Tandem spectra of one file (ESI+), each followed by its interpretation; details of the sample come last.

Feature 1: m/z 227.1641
84.9595:165, 90.9767:272, 130.9066:54, 134.9583:60, 153.0907:64 (C9H13O2+), 180.9677:43, 182.9897:56, 186.9342:50, 203.9363:82, 209.1533:999 (C13H21O2+), 210.1561:68, 212.9451:42, 212.9987:60, 227.1645:62 (C13H23O3+ precursor)
Result: C13H23O3+; most likely C13H22O3 as [M+H]+. No structure assigned. Observed at 11.2 min.

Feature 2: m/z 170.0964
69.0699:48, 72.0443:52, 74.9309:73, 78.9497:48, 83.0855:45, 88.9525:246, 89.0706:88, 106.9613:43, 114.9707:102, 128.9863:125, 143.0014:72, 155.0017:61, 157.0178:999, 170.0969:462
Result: Tentative composition C12H12N+. Some main peaks are unassigned, so the spectrum may be mixed. Observed at 11.2 min.

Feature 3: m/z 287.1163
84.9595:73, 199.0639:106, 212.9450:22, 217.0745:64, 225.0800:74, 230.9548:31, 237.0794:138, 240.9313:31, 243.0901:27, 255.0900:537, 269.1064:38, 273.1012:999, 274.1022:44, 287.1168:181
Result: Likely metal adduct ion. Observed at 11.2 min.

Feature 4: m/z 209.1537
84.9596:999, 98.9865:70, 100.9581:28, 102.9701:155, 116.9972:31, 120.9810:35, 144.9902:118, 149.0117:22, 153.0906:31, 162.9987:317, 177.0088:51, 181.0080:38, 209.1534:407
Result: Tentative composition C13H21O2+. Another ion of the same compound would help confirm this. Some main peaks are unassigned, so the spectrum may be mixed. Observed at 11.2 min.

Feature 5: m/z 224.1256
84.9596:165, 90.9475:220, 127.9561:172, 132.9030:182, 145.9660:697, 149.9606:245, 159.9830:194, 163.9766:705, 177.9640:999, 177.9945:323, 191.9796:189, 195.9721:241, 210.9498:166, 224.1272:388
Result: The ion is C10H19NNaO3+. Another ion of the same compound would help confirm this. Some main peaks are unassigned, so the spectrum may be mixed. Observed at 11.2 min.

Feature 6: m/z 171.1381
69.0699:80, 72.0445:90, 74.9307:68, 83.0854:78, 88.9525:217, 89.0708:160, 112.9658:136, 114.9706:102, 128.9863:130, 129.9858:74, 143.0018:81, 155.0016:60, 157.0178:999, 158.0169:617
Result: Tentative composition C10H19O2+. The call may need more than this one scan. Some main peaks are unassigned, so the spectrum may be mixed. Observed at 11.2 min.

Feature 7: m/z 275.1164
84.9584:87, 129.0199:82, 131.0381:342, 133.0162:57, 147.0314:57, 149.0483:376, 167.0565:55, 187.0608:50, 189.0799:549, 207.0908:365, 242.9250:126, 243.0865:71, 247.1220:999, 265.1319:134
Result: Probably not a sample metabolite as such: calcium adduct ion, CaC11H23O5+. Observed at 11.2 min.

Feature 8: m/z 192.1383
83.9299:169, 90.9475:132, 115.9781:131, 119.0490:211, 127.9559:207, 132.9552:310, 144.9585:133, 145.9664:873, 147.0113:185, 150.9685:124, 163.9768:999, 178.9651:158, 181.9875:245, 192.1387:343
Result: The ion is C12H18NO+. Some main peaks are unassigned, so the spectrum may be mixed. Observed at 11.2 min.

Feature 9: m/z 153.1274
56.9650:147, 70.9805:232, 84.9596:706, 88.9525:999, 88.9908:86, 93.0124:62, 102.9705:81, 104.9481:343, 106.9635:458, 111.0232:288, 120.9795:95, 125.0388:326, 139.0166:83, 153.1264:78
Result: The ion is C10H17O+. May be an in-source fragment. Some main peaks are unassigned, so the spectrum may be mixed. Observed at 11.2 min.

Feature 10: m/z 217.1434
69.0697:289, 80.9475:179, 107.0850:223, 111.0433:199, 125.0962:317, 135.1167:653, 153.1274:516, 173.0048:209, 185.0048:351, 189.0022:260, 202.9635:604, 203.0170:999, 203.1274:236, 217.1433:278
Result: The ion is C11H21O4+. Observed at 11.2 min.

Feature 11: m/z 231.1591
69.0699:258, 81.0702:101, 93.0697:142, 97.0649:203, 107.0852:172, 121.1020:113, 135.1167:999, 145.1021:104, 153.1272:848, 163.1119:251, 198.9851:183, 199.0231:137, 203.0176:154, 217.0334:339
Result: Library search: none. No formula scored well. Observed at 11.2 min.

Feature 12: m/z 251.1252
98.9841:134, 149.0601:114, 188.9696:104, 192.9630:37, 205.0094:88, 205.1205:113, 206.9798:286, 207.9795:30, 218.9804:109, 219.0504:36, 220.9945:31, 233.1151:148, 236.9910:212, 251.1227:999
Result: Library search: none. No formula scored well. Mass differences fit H2O to 233.1151, CH2O2 to 205.1205. Observed at 11.2 min.

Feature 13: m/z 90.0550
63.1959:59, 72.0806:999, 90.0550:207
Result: The ion is C3H8NO2+. This scan alone may not settle the call. Some main peaks are unassigned, so the spectrum may be mixed. Observed at 11.3 min.

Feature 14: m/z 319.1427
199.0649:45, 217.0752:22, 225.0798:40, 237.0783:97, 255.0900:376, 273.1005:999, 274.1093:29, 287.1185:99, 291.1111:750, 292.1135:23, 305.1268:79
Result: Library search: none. No formula scored well. Mass differences fit C2H4 to 291.1111, C2H6O to 273.1005. Observed at 11.2 min.

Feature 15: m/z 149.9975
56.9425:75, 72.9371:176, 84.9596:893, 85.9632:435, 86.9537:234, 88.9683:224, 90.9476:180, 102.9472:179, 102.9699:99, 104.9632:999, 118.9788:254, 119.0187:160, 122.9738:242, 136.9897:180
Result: Likely inorganic or metal-containing ion. Observed at 11.3 min.

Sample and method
Sample origin: Mus musculus
Acquired on: Q Exactive HF
Material: pancreatic islets
Data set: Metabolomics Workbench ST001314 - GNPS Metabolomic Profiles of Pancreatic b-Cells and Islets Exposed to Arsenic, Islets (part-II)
